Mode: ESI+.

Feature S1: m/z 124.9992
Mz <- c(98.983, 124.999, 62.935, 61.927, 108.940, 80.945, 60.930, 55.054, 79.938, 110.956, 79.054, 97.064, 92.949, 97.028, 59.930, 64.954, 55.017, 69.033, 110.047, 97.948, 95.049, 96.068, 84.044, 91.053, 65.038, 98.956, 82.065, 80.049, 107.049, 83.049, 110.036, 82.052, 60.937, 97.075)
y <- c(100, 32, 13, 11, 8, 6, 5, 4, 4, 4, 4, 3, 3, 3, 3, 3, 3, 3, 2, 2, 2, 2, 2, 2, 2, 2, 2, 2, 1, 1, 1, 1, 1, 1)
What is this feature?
Tentative composition C2H6O4P+. May be an in-source fragment. (p = 0.90). Retention time: 981 s.
Assigned peaks: 98.983: H4O4P+ (C2H2 lost); 124.999: precursor

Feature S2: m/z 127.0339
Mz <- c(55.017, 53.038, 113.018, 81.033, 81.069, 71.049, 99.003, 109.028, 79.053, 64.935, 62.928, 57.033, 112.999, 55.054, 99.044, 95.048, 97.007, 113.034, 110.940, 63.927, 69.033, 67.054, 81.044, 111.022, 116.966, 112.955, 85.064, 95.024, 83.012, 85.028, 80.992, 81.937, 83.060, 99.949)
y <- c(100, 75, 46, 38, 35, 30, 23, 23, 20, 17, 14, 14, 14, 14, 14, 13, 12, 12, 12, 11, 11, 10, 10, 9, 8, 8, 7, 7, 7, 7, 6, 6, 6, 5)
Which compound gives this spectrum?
Precursor loses C2H4 to 99.003. By mass alone: 67.054 C5H7+, 53.038 C4H5+. No confident formula. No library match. Retention time: 983 s.

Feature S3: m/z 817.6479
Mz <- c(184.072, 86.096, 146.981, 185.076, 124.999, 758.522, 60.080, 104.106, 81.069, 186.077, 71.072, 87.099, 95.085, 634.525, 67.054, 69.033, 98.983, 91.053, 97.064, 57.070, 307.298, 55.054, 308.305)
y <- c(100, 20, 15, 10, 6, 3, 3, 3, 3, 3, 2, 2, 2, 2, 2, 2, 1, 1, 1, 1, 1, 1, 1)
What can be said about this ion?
[M+H]+ of PC 38:1, C46H90NO8P. The selected precursor is its M+1 isotope peak. (p = 0.91). Retention time: 981 s.

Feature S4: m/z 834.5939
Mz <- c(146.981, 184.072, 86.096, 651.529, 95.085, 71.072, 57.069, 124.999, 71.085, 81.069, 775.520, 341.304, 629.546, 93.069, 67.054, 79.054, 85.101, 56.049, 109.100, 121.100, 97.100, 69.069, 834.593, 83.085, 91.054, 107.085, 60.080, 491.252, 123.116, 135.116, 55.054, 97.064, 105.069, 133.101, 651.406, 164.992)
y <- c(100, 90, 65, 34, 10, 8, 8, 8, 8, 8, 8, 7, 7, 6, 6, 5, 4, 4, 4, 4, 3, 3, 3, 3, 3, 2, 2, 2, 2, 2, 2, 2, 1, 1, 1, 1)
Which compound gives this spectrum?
C46H86NNaO8P+; most likely C46H86NO8P as [M+Na]+. No structure assigned. (p = 0.83). Retention time: 982 s.
Assigned peaks: 56.049: C3H6N+; 57.069: C4H9+; 67.054: C5H7+; 71.085: C5H11+; 79.054: C6H7+; 81.069: C6H9+; 85.101: C6H13+; 86.096: C5H12N+; 93.069: C7H9+; 95.085: C7H11+; 109.100: C8H13+; 146.981: C2H5NaO4P+; 629.546: C41H73O4+; 775.520: C43H77NaO8P+ (C3H9N lost); 834.593: precursor

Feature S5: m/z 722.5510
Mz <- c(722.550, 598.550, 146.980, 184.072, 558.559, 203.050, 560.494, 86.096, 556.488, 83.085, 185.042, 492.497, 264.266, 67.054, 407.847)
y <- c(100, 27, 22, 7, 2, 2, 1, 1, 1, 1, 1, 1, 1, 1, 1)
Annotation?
A weak lead: HexCer 34:1;O2, C40H77NO8, [M+Na]+. (p = 0.64). Retention time: 985 s.
Assigned peaks: 83.085: C6H11+; 86.096: C5H12N+; 203.050: C6H12NaO6+; 264.266: C18H34N+; 556.488: C33H66NO5+ (C7H11NaO3 lost); 558.559: C38H72NO+ (C2H5NaO7 lost); 598.550: C38H73NNaO2+ (C2H4O6 lost); 722.550: precursor

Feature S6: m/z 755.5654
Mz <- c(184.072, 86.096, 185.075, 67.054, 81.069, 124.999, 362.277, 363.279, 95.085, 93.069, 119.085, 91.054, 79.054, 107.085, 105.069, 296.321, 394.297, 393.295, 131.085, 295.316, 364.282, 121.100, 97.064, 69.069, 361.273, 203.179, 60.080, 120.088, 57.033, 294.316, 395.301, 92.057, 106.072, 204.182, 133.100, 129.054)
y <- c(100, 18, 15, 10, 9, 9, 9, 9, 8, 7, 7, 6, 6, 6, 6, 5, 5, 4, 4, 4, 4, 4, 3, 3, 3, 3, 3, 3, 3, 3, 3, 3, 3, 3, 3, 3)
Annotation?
By mass alone: 119.085 C9H11+, 107.085 C8H11+, 105.069 C8H9+, 95.085 C7H11+, 93.069 C7H9+, 91.054 C7H7+, 86.096 C5H12N+, 81.069 C6H9+, 79.054 C6H7+, 67.054 C5H7+. Ranked ion formulas (unconfirmed): C42H80N2O7P+ 0.33. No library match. Retention time: 984 s.

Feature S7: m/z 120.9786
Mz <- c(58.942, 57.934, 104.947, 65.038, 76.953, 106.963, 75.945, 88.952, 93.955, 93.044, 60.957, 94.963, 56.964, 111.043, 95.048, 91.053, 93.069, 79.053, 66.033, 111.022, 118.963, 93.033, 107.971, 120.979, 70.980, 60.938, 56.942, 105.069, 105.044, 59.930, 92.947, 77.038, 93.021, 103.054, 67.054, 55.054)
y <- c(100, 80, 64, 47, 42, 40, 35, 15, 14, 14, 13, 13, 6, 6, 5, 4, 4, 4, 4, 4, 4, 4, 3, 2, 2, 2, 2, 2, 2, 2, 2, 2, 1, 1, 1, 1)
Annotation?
Likely inorganic or metal-containing ion. (p = 0.80). Retention time: 982 s.

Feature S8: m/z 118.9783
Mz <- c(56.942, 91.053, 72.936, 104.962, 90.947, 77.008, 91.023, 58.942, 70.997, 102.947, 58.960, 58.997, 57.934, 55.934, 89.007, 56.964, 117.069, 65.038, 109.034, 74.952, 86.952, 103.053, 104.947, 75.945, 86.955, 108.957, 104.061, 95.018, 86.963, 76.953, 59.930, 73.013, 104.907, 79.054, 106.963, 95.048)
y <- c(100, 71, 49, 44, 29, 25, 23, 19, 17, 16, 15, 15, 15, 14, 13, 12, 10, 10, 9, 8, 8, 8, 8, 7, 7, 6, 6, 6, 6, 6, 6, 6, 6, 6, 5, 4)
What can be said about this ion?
Likely iron adduct ion: FeC2H7O2+. (p = 0.97). Retention time: 986 s.

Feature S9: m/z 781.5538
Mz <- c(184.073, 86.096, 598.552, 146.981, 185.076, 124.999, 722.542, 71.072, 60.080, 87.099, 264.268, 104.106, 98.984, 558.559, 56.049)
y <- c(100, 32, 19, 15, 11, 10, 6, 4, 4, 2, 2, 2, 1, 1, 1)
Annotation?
Probably PC 36:5, C44H78NO8P, as [M+H]+. The selected precursor is its M+1 isotope peak. (p = 0.86). Retention time: 983 s.

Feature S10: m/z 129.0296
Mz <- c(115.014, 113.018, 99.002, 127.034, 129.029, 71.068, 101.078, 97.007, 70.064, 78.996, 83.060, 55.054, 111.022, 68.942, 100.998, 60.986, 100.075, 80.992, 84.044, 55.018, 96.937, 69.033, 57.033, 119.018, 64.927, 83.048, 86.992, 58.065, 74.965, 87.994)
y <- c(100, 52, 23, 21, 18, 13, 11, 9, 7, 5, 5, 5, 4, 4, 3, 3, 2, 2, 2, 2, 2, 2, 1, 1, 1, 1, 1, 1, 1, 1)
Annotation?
Likely magnesium adduct ion: MgC6H5N2+. (p = 0.91). Retention time: 981 s.

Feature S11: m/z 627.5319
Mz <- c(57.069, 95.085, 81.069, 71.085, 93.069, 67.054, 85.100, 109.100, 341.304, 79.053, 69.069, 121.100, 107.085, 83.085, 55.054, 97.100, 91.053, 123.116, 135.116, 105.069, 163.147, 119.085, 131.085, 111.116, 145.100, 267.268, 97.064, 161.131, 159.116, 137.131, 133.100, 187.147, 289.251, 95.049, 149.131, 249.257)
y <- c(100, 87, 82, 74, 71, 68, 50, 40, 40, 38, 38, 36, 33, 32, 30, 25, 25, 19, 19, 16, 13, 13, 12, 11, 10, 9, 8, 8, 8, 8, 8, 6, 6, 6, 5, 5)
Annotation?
Tentative composition C41H71O4+. (p = 0.51). Retention time: 983 s.
Assigned peaks: 55.054: C4H7+; 57.069: C4H9+; 67.054: C5H7+; 69.069: C5H9+; 71.085: C5H11+; 79.053: C6H7+; 81.069: C6H9+; 83.085: C6H11+; 85.100: C6H13+; 91.053: C7H7+; 93.069: C7H9+; 95.049: C6H7O+; 95.085: C7H11+; 97.064: C6H9O+; 97.100: C7H13+; 105.069: C8H9+; 107.085: C8H11+; 109.100: C8H13+; 111.116: C8H15+; 119.085: C9H11+; 121.100: C9H13+; 123.116: C9H15+; 131.085: C10H11+; 133.100: C10H13+; 135.116: C10H15+; 137.131: C10H17+; 145.100: C11H13+; 149.131: C11H17+; 159.116: C12H15+; 161.131: C12H17+; 163.147: C12H19+; 187.147: C14H19+; 289.251: C20H33O+

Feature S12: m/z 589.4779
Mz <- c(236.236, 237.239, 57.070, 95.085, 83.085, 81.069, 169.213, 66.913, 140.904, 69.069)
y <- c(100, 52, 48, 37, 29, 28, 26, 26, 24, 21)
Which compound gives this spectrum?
Tentative composition C35H66NaO5+. Some main peaks are unassigned, so the spectrum may be mixed. Retention time: 982 s.

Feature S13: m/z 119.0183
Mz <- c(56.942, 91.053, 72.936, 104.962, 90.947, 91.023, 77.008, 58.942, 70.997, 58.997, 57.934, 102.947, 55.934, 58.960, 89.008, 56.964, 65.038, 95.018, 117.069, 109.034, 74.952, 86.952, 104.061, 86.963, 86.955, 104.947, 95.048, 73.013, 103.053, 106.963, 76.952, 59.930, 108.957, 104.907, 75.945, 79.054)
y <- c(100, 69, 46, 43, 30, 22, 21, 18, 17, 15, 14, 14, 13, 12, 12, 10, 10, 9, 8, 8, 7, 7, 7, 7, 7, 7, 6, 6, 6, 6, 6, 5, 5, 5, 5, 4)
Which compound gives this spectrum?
Likely inorganic or metal-containing ion. This scan alone may not settle the call. (p = 0.78). Retention time: 986 s.

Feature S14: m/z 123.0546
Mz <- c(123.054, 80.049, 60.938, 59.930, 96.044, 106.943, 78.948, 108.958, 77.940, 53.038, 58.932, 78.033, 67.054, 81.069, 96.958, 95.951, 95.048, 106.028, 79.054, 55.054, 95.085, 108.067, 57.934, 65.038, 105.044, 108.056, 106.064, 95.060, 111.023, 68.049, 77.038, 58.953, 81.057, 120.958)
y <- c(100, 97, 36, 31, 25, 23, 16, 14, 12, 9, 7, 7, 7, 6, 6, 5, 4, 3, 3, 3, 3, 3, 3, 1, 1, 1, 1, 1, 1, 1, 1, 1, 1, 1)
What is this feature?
Nicotinamide, NC(=O)c1cccnc1; C6H6N2O, [M+H]+. No standard was run. Retention time: 982 s.

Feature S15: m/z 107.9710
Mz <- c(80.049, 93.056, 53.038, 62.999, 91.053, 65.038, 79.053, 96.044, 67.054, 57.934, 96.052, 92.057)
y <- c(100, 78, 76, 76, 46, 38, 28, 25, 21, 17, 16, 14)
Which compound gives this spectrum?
No confident formula. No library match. Retention time: 985 s.

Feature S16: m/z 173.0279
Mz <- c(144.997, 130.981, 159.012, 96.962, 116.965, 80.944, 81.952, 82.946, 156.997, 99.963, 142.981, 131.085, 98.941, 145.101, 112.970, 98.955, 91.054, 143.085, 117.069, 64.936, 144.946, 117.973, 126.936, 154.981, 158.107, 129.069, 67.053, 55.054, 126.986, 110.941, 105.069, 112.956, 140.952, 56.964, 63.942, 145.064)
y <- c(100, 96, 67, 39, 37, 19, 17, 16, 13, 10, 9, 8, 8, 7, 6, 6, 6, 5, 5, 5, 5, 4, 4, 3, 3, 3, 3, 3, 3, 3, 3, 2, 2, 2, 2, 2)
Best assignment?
Likely inorganic or metal-containing ion. This scan alone may not settle the call. (p = 0.78). Retention time: 986 s.

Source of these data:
Species: Homo sapiens
Mass spectrometer: Orbitrap Fusion Lumos
Group: suite 3 material A
Method: C18 HSS T3, positive mode
Extract: cold ethanol protein precipitation
Material: plasma (NIST RM 8231 suite)
Title: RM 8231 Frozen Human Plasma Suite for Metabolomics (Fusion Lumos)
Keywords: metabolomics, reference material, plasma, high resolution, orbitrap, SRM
